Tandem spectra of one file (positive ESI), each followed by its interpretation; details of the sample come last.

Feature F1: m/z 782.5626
183.9931 100
509.4683 11 C36H61O+
523.4836 10 C37H63O+
537.4549 6
599.4951 9
641.6393 20
723.3972 55
724.5321 21
764.5272 13 C44H77O8P+•
765.5925 7
Interpretation: Ion formula probably C44H81NO8P+. Estimated probability 0.57. tR 76.2 min.

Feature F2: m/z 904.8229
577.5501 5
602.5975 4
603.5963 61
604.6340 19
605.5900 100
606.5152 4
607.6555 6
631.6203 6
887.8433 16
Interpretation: Composition C57H110NO6+; not identified further. A better scan would help confirm this. tR 74.8 min.

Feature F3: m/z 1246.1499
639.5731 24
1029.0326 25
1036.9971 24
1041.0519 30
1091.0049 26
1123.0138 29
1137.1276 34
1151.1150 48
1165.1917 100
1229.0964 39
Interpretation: Ion formula probably C90H149O+. A better scan would help confirm this. Some main peaks are unassigned, so the spectrum may be mixed. tR 74.3 min.

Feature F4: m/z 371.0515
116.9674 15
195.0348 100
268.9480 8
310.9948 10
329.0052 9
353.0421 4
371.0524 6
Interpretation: Likely metal adduct ion. Estimated probability 0.78. tR 74.9 min.

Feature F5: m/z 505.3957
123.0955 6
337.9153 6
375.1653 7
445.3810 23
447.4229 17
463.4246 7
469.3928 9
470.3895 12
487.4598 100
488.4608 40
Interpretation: Ion formula probably C30H53N2O4+. A better scan would help confirm this. Some main peaks are unassigned, so the spectrum may be mixed. tR 75.7 min.

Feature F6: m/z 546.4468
156.1467 14
446.2322 4
447.3582 100 C32H47O+ (C2H13NO3 lost)
472.3556 5
486.4057 6
488.4687 11
502.2529 4
510.3584 6
528.4274 31
529.4483 54 C34H59NO3+•
Interpretation: Ion formula probably C34H60NO4+. Estimated probability 0.65. tR 74.7 min.

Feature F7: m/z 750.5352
184.0172 6
361.3712 10
364.2261 100 C24H30NO2+
365.2439 12
366.2248 7
387.2866 45 C25H39O3+
390.2690 42
392.2661 8
609.6320 13
732.5557 29
Interpretation: Composition C43H77NO7P+; not identified further. Likely class: Glycerophospholipids. A better scan would help confirm this. Estimated probability 0.96. tR 76.5 min.

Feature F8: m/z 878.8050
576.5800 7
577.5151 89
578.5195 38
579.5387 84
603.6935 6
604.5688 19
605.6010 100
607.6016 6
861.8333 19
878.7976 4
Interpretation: Composition C55H108NO6+; not identified further. A better scan would help confirm this. tR 76.2 min.

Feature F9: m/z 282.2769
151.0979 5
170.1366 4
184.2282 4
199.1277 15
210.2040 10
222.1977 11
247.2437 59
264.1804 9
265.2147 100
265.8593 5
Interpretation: Ion formula probably C18H36NO+. Some main peaks are unassigned, so the spectrum may be mixed. tR 75.4 min.

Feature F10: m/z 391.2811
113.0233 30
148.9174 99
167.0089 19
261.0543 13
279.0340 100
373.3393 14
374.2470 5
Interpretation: Ion formula probably C24H39O4+. Some main peaks are unassigned, so the spectrum may be mixed. tR 76.3 min.

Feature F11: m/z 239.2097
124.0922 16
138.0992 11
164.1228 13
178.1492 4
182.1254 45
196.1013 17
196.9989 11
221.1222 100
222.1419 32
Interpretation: Composition C14H27N2O+; not identified further. A better scan would help confirm this. Some main peaks are unassigned, so the spectrum may be mixed. tR 77.1 min.

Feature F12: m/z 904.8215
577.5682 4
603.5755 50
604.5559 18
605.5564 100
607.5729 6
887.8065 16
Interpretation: Ion formula probably C57H110NO6+. tR 75.9 min.

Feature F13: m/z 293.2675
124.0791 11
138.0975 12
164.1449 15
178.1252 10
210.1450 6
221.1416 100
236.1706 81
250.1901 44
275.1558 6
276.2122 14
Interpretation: Composition C17H33N4+; not identified further. A better scan would help confirm this. Some main peaks are unassigned, so the spectrum may be mixed. tR 74.6 min.

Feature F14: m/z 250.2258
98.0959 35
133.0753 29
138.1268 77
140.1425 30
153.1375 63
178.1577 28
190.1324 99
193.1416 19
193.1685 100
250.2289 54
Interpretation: Small ions: 153.1375 C9H17N2+, 140.1425 C9H18N+, 138.1268 C9H16N+, 98.0959 C6H12N+. Formula: undetermined. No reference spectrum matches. tR 76.2 min.

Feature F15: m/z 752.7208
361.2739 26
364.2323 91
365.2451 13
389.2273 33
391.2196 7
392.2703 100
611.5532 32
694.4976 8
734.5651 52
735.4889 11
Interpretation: Ion formula probably C51H94NO2+. tR 75.1 min.

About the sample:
Organism: Mus musculus
Material: lung
Method: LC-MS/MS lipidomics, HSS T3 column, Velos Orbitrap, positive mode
Strain: C57BL/6J
Data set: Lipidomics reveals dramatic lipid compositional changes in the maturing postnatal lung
